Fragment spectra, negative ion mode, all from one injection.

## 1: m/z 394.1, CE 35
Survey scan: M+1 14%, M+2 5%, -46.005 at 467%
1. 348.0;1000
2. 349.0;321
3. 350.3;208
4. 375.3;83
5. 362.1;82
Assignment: Ion formula probably C17H20N3O6S-. This ion alone may not settle the call. tR 843 s.

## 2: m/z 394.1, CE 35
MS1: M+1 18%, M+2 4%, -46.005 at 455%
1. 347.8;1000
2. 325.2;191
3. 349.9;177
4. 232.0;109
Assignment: Ion formula probably C17H20N3O6S-. This ion alone may not settle the call. tR 841 s.

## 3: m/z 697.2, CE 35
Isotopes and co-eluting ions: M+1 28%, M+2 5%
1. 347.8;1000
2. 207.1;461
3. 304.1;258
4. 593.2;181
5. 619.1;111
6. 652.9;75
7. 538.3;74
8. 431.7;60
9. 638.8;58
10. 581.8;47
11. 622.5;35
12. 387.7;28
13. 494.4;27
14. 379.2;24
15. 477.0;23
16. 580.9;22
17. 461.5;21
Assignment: Ion formula probably C32H37N6O8S2-. This ion alone may not settle the call. tR 843 s.

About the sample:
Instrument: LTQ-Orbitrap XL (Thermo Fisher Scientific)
Sample metadata: blank or medium control
Study: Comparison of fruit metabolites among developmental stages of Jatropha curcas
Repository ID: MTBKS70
